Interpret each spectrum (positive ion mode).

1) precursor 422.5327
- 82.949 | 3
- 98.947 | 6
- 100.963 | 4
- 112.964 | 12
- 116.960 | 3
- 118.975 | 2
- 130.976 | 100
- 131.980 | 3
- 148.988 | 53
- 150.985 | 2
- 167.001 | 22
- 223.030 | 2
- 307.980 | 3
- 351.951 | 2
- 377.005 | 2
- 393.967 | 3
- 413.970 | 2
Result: Reads as inorganic or metal-containing ion. (p = 0.80). Eluted at 3.4 min.

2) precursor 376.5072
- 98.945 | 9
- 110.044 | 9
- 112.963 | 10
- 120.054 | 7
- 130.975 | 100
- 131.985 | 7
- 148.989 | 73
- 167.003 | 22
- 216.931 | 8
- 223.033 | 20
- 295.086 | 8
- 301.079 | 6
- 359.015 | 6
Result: Reads as inorganic or metal-containing ion. This scan alone may not settle the call. (p = 0.78). Eluted at 4.0 min.

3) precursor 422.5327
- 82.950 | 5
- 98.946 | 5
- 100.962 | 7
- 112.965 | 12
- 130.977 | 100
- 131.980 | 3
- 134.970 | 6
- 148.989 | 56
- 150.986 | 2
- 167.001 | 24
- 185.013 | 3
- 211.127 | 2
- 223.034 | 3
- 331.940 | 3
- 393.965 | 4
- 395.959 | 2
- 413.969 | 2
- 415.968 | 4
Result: Reads as inorganic or metal-containing ion. (p = 0.80). Eluted at 3.5 min.

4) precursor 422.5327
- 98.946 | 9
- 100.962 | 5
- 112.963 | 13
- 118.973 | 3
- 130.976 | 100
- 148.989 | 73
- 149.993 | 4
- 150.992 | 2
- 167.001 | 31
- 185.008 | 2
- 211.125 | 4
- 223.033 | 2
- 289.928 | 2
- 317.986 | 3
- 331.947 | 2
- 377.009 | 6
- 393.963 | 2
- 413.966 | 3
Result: Reads as inorganic or metal-containing ion. (p = 0.80). Eluted at 3.4 min.

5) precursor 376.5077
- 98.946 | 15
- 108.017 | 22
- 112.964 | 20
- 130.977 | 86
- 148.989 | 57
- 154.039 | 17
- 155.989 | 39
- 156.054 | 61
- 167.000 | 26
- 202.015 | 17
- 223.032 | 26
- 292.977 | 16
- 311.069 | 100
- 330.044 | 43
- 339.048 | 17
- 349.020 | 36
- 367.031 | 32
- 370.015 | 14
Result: Reads as inorganic or metal-containing ion. This scan alone may not settle the call. (p = 0.78). Eluted at 3.4 min.

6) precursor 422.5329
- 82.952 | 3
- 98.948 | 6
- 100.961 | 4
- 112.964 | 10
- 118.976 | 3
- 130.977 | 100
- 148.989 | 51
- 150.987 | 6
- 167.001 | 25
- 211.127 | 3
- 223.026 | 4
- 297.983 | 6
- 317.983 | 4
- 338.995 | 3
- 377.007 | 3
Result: Reads as inorganic or metal-containing ion. (p = 0.80). Eluted at 4.7 min.

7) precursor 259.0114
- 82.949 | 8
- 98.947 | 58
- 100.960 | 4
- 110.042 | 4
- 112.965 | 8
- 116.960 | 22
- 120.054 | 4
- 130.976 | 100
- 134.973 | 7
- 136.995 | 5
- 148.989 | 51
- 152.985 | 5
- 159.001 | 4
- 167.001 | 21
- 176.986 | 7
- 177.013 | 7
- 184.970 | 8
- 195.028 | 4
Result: Reads as inorganic or metal-containing ion. (p = 0.80). Eluted at 3.7 min.

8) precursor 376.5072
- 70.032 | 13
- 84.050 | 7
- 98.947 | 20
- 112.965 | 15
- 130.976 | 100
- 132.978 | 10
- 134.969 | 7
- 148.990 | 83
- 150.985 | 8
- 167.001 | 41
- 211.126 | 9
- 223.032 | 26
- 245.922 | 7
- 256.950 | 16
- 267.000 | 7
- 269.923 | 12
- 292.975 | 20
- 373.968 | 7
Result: Reads as inorganic or metal-containing ion. (p = 0.80). Eluted at 3.3 min.

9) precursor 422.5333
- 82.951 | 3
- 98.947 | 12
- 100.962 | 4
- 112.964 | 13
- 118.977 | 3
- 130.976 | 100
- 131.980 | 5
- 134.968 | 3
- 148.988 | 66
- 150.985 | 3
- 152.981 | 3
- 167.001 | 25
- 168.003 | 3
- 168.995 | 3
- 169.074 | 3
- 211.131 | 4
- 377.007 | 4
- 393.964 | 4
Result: Reads as inorganic or metal-containing ion. (p = 0.80). Eluted at 4.1 min.

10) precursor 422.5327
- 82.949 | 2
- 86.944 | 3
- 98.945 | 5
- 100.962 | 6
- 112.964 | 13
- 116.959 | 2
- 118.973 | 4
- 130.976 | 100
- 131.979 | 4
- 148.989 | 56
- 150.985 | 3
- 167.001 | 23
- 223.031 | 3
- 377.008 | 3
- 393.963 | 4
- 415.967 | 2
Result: Reads as inorganic or metal-containing ion. (p = 0.80). Eluted at 2.8 min.

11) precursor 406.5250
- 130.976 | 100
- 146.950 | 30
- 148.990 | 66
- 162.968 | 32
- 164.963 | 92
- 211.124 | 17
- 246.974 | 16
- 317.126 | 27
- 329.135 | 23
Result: Reads as inorganic or metal-containing ion. This scan alone may not settle the call. (p = 0.78). Eluted at 3.3 min.

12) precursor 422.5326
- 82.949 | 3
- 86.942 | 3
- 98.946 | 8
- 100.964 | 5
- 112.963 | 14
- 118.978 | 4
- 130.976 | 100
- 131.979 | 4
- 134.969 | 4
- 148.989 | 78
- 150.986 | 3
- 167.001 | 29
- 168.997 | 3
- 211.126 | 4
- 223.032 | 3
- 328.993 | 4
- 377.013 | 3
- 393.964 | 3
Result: Reads as inorganic or metal-containing ion. (p = 0.80). Eluted at 4.0 min.

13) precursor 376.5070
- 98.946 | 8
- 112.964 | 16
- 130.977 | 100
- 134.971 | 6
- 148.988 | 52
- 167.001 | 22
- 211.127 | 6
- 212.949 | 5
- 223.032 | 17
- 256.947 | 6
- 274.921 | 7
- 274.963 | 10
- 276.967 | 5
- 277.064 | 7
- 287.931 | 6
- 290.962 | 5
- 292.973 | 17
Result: Reads as inorganic or metal-containing ion. (p = 0.80). Eluted at 3.3 min.

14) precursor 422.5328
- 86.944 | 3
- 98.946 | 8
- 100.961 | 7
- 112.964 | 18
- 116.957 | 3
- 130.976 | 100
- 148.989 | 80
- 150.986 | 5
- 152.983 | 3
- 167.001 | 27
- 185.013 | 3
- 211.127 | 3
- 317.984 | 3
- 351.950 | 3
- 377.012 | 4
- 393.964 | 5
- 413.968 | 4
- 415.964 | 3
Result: Reads as inorganic or metal-containing ion. (p = 0.80). Eluted at 3.5 min.

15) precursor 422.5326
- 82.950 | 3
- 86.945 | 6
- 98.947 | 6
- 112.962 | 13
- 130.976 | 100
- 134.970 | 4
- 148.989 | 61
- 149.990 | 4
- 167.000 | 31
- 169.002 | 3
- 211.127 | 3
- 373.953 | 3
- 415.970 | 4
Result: Reads as inorganic or metal-containing ion. (p = 0.80). Eluted at 4.6 min.

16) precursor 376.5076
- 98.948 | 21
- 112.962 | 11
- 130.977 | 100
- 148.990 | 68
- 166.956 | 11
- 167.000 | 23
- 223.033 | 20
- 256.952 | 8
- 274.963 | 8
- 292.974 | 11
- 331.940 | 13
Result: Reads as inorganic or metal-containing ion. This scan alone may not settle the call. (p = 0.78). Eluted at 3.9 min.

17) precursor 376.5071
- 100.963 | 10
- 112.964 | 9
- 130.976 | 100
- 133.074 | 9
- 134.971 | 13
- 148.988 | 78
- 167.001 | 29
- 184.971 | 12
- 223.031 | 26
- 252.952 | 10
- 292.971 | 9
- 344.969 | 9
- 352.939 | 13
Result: Reads as inorganic or metal-containing ion. (p = 0.80). Eluted at 3.4 min.

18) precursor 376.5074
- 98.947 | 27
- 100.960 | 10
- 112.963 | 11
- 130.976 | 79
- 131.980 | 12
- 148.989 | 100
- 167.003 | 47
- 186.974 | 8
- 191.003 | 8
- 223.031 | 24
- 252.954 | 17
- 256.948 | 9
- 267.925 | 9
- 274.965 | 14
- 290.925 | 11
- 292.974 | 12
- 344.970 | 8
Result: Reads as inorganic or metal-containing ion. (p = 0.80). Eluted at 3.4 min.

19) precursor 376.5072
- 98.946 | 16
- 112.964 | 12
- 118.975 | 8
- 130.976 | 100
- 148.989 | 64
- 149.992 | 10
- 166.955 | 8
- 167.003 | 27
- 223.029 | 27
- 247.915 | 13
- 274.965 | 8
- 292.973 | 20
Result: Reads as inorganic or metal-containing ion. This scan alone may not settle the call. (p = 0.78). Eluted at 3.3 min.

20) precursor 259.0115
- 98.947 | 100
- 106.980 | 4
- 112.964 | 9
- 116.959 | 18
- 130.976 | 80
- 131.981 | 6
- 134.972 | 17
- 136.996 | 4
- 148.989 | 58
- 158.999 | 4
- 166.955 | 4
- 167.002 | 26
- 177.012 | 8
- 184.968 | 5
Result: Reads as inorganic or metal-containing ion. (p = 0.80). Eluted at 3.6 min.

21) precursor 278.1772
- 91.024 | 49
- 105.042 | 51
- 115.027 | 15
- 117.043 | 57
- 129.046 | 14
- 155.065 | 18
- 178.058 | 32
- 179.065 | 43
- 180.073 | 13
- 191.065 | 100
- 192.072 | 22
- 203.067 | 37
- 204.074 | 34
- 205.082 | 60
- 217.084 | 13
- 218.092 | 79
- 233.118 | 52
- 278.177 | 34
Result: Neutral losses: C2H7N to 233.118. Eluted at 4.4 min.

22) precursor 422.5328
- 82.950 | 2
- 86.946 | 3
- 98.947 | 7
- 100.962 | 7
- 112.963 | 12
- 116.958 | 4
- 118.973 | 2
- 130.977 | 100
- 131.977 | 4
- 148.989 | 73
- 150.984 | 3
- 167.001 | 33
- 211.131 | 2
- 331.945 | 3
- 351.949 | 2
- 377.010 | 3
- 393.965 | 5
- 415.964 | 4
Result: Reads as inorganic or metal-containing ion. (p = 0.80). Eluted at 3.3 min.

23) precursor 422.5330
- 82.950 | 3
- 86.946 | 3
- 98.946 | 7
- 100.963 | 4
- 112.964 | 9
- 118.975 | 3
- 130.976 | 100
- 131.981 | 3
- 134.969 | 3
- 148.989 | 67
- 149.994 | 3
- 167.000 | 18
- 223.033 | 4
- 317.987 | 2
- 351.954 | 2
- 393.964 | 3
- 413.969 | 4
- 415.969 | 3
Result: Reads as inorganic or metal-containing ion. (p = 0.80). Eluted at 3.3 min.

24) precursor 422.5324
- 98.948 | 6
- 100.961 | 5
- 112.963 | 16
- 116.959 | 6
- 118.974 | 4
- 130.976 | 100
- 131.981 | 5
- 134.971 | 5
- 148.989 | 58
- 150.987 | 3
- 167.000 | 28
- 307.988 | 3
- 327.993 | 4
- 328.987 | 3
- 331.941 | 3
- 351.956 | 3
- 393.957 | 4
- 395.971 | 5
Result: Reads as inorganic or metal-containing ion. (p = 0.80). Eluted at 4.7 min.

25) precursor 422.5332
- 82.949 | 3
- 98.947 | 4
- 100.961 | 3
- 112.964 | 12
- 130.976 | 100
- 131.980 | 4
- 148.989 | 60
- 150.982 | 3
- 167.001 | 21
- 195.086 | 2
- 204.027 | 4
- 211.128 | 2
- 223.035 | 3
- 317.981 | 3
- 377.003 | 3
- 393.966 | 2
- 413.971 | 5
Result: Reads as inorganic or metal-containing ion. (p = 0.80). Eluted at 4.1 min.

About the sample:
Mass spectrometer: impact HD
Run type: pooled QC
Title: Human Skin Microbiome Isolates
